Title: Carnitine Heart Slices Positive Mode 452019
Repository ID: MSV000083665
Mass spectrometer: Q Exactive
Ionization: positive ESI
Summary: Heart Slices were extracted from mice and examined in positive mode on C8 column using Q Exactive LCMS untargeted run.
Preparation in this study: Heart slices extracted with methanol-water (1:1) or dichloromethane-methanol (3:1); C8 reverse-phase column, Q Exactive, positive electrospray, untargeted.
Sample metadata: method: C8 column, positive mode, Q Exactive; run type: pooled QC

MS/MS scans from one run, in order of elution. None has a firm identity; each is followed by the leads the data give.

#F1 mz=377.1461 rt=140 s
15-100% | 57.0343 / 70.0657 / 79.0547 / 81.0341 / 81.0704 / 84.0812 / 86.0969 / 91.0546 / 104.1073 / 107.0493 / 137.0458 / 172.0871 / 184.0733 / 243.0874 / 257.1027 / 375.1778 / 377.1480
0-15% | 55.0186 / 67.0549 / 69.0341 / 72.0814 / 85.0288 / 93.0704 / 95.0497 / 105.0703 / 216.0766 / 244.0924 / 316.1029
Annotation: By mass alone: 172.0871 C10H10N3+, 107.0493 C7H7O+, 105.0703 C8H9+, 104.1073 C5H14NO+, 95.0497 C6H7O+, 93.0704 C7H9+, 91.0546 C7H7+, 86.0969 C5H12N+, 85.0288 C4H5O2+, 84.0812 C5H10N+, 81.0704 C6H9+, 81.0341 C5H5O+, 79.0547 C6H7+, 72.0814 C4H10N+, 70.0657 C4H8N+, 69.0341 C4H5O+, 67.0549 C5H7+, 57.0343 C3H5O+, 55.0186 C3H3O+.

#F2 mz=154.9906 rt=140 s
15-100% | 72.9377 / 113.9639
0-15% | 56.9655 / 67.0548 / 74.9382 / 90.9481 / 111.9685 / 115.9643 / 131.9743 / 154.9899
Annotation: Likely inorganic or metal-containing ion.

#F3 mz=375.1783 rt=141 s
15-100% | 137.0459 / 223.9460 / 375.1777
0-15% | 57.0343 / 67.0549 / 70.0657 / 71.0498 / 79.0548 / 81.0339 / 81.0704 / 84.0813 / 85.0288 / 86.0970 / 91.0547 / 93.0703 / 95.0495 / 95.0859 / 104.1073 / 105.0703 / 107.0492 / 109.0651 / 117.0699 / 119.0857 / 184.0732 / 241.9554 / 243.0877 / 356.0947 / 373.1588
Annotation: By mass alone: 119.0857 C9H11+, 117.0699 C9H9+, 109.0651 C7H9O+, 105.0703 C8H9+, 104.1073 C5H14NO+, 95.0859 C7H11+, 95.0495 C6H7O+, 93.0703 C7H9+, 91.0547 C7H7+, 86.0970 C5H12N+, 85.0288 C4H5O2+, 84.0813 C5H10N+, 81.0704 C6H9+, 81.0339 C5H5O+, 79.0548 C6H7+, 71.0498 C4H7O+, 70.0657 C4H8N+, 67.0549 C5H7+, 57.0343 C3H5O+.
